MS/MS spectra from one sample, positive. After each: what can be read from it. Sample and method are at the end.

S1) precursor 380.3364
57.070 = 76 (C4H9+); 71.086 = 61 (C5H11+); 85.101 = 39; 89.060 = 585; 107.070 = 59 (C4H11O3+); 133.086 = 293; 151.097 = 48 (C6H15O4+); 177.112 = 72;
195.123 = 999 (C8H19O5+ loss of C12H27N)
-> Tentatively 3,6,9,12-Tetraoxatetracosan-1-ol, CCCCCCCCCCCCOCCOCCOCCOCCO or a related isomer (C20H42O5, [M+NH4]+). Retention 14.7 min.
Chance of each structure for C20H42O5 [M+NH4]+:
3,6,9,12-Tetraoxatetracosan-1-ol, CCCCCCCCCCCCOCCOCCOCCOCCO: 0.69
2-[2-[2-(2-dodecan-2-yloxyethoxy)ethoxy]ethoxy]ethanol, CCCCCCCCCCC(C)OCCOCCOCCOCCO: 0.09
2-[2-[2-(2-dodecan-3-yloxyethoxy)ethoxy]ethoxy]ethanol, CCCCCCCCCC(CC)OCCOCCOCCOCCO: 0.06
not listed: 0.16

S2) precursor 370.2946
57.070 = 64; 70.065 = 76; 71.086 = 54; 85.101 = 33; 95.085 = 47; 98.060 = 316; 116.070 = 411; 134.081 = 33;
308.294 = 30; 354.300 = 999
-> Ion formula probably C21H40NO4+. Retention 14.7 min.

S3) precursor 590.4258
57.070 = 188 (C4H9+); 71.086 = 435 (C5H11+); 72.089 = 114; 85.101 = 227 (C6H13+); 86.104 = 77; 87.044 = 169 (C4H7O2+); 89.060 = 999; 90.063 = 201;
121.065 = 210 (C8H9O+); 122.068 = 94; 131.070 = 55 (C6H11O3+); 133.086 = 624; 134.089 = 253; 135.090 = 67; 147.080 = 64 (C10H11O+); 165.091 = 125 (C10H13O2+);
166.094 = 86; 177.112 = 175; 178.115 = 113; 247.206 = 111 (C17H27O+); 248.209 = 104; 249.212 = 72; 291.231 = 153 (C19H31O2+); 292.235 = 193;
293.238 = 143; 448.262 = 56; 449.264 = 109; 575.405 = 327
-> Tentatively CCCCCCCCCc1ccc(OCCOCCOCCOCCOCCOCCOCCOCCO)cc1 or a related isomer (C31H56O9, [M+NH4]+). Retention 14.7 min.
Chance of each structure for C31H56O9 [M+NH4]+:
CCCCCCCCCc1ccc(OCCOCCOCCOCCOCCOCCOCCOCCO)cc1: 0.42
CCCCCCC(C)(C)c1ccc(OCCOCCOCCOCCOCCOCCOCCOCCO)cc1: 0.07
CCC(C)CCC(CC)c1ccc(OCCOCCOCCOCCOCCOCCOCCOCCO)cc1: 0.03
not listed: 0.48

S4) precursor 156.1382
58.065 = 999 (C3H8N+ loss of C6H10O); 83.049 = 75 (C5H7O+ loss of C4H11N); 124.039 = 32; 142.050 = 306; 156.138 = 305 (C9H18NO+ (precursor))
-> [M+H]+ of C9H17NO, probably Triacetonamine, CC1(C)CC(=O)CC(C)(C)N1. Retention 14.7 min.
Chance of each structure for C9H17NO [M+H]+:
Triacetonamine, CC1(C)CC(=O)CC(C)(C)N1: 0.80
not listed: 0.20

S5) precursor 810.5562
57.070 = 128 (C4H9+); 71.086 = 263 (C5H11+); 85.101 = 172 (C6H13+); 87.044 = 272 (C4H7O2+); 89.060 = 999 (C4H9O2+); 91.054 = 67 (C7H7+); 105.070 = 30; 117.091 = 40;
121.065 = 139 (C8H9O+); 130.086 = 50; 131.070 = 121 (C6H11O3+); 133.086 = 758 (C6H13O3+); 135.080 = 76 (C9H11O+); 147.080 = 114 (C10H11O+); 149.096 = 97 (C10H13O+); 163.112 = 33;
165.091 = 66 (C10H13O2+); 175.096 = 83 (C8H15O4+); 177.112 = 262 (C8H17O4+); 184.073 = 57; 191.107 = 39; 221.138 = 49 (C10H21O5+); 247.205 = 160 (C17H27O+); 273.221 = 38;
291.231 = 281 (C19H31O2+); 335.258 = 75 (C21H35O3+); 793.531 = 79 (C41H77O14+ loss of NH3); 810.558 = 105 (C41H80NO14+ (precursor))
-> Tentatively CCCCCCCCCc1ccc(OCCOCCOCCOCCOCCOCCOCCOCCOCCOCCOCCOCCOCCO)cc1 or a related isomer (C41H76O14, [M+NH4]+). Retention 14.7 min.
Chance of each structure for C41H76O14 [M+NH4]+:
CCCCCCCCCc1ccc(OCCOCCOCCOCCOCCOCCOCCOCCOCCOCCOCCOCCOCCO)cc1: 0.23
CCCCCCC(C)(C)c1ccc(OCCOCCOCCOCCOCCOCCOCCOCCOCCOCCOCCOCCOCCO)cc1: 0.05
CCC(C)CCC(CC)c1ccc(OCCOCCOCCOCCOCCOCCOCCOCCOCCOCCOCCOCCOCCO)cc1: 0.05
CCCCCC(C)(CC)c1ccc(OCCOCCOCCOCCOCCOCCOCCOCCOCCOCCOCCOCCOCCO)cc1: 0.03
not listed: 0.64

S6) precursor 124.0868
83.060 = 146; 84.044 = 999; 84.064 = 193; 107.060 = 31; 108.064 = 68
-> Ion formula probably C6H10N3+. A better scan would help confirm this. Some main peaks are unassigned, so the spectrum may be mixed. Retention 14.7 min.

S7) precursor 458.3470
57.070 = 258 (C4H9+); 71.086 = 590 (C5H11+); 72.089 = 129; 85.101 = 303 (C6H13+); 86.104 = 95; 89.060 = 818; 90.063 = 164; 91.054 = 52 (C7H7+);
93.070 = 74 (C7H9+); 121.065 = 487 (C8H9O+); 122.068 = 205; 133.086 = 566; 134.089 = 210; 165.091 = 351 (C10H13O2+); 166.094 = 226; 177.112 = 111;
178.116 = 51; 209.117 = 124 (C12H17O3+); 210.120 = 118; 228.130 = 50; 247.205 = 62 (C17H27O+); 248.209 = 147; 291.232 = 52; 292.235 = 204;
315.180 = 504 (C16H27O6+ loss of C9H21N); 316.183 = 999; 316.204 = 41; 442.324 = 540
-> The ion is C25H48NO6+. Retention 14.7 min.

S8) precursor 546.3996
57.070 = 164 (C4H9+); 71.085 = 412 (C5H11+); 85.101 = 252 (C6H13+); 87.044 = 114 (C4H7O2+); 89.060 = 999; 91.054 = 49 (C7H7+); 93.070 = 54 (C7H9+); 121.065 = 337 (C8H9O+);
130.086 = 31; 131.070 = 40 (C6H11O3+); 133.086 = 767; 147.080 = 95 (C10H11O+); 149.096 = 34; 165.091 = 249 (C10H13O2+); 177.112 = 264; 191.106 = 36;
209.117 = 133 (C12H17O3+); 221.138 = 42; 247.205 = 215 (C17H27O+); 291.231 = 348 (C19H31O2+); 315.180 = 43 (C16H27O6+); 335.257 = 100; 359.205 = 33; 403.232 = 273 (C20H35O8+ loss of C9H21N);
529.373 = 303 (C29H53O8+ loss of NH3); 546.399 = 60 (C29H56NO8+ (precursor))
-> Tentatively CCCCCCCCCc1ccc(OCCOCCOCCOCCOCCOCCOCCO)cc1 or a related isomer (C29H52O8, [M+NH4]+). Retention 14.7 min.
Chance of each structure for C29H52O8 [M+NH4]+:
CCCCCCCCCc1ccc(OCCOCCOCCOCCOCCOCCOCCO)cc1: 0.22
CCCCCCC(C)(C)c1ccc(OCCOCCOCCOCCOCCOCCOCCO)cc1: 0.18
not listed: 0.60

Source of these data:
Species: Komagataella phaffii
Instrument: Q Exactive HF
Sample metadata: method: reverse phase, positive mode, DDA, Q Exactive HF
Title: Komagataella phaffii metabolites RP ACN
Keywords: yeast, RP, metabolites
